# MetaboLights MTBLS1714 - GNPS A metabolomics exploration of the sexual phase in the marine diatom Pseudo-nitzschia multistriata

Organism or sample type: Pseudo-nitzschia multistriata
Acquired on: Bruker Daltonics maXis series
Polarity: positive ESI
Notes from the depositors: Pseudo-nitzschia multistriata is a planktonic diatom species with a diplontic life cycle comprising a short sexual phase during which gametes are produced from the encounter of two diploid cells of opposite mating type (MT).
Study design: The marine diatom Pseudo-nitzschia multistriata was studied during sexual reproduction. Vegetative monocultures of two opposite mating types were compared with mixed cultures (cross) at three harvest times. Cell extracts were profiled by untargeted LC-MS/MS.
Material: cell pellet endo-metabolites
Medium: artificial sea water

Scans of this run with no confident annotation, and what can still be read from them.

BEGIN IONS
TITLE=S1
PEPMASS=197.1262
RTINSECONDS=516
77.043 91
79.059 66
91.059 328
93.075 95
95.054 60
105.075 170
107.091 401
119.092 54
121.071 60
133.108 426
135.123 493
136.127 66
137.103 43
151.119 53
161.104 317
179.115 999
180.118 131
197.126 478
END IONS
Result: Mass differences fit H2O to 179.115, 2 H2O to 161.104. No formula scored well. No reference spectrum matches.

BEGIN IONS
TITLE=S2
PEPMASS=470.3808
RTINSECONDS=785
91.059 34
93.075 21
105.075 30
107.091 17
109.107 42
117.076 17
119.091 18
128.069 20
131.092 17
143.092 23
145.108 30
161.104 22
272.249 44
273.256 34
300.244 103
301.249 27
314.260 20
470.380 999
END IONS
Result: Low-mass fragments fit 145.108 C5H13N4O+, 143.092 C5H11N4O+. No formula scored well. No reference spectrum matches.

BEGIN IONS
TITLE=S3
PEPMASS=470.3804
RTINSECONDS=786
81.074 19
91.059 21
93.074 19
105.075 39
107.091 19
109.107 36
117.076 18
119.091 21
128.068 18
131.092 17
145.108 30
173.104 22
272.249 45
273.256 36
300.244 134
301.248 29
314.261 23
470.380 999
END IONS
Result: Low-mass fragments fit 145.108 C5H13N4O+. No formula scored well. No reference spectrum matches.

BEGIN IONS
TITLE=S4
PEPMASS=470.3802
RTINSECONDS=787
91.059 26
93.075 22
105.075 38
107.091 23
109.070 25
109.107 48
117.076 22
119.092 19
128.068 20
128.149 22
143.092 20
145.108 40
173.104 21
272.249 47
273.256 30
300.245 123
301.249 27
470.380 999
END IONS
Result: Low-mass fragments fit 145.108 C5H13N4O+, 143.092 C5H11N4O+. No formula scored well. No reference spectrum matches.

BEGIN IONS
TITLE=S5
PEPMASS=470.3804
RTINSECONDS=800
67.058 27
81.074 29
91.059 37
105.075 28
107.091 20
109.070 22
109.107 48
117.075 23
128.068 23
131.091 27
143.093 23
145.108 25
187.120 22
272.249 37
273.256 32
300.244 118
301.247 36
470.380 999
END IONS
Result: Low-mass fragments fit 145.108 C5H13N4O+, 143.093 C5H11N4O+. No formula scored well. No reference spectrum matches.

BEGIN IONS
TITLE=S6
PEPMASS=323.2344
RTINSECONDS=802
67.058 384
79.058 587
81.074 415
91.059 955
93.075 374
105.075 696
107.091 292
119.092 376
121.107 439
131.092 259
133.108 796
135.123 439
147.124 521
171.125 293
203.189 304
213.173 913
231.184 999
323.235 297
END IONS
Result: No formula scored well. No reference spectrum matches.

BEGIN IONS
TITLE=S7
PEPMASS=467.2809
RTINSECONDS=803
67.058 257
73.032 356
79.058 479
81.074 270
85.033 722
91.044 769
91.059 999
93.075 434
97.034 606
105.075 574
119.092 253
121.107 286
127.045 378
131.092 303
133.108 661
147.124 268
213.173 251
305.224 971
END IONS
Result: Low-mass fragments fit 147.124 C5H15N4O+. No formula scored well. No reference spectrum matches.

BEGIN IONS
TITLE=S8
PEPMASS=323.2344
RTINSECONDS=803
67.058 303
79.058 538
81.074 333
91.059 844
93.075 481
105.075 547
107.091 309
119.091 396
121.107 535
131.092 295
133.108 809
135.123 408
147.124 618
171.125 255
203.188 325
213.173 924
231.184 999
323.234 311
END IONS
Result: No formula scored well. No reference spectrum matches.
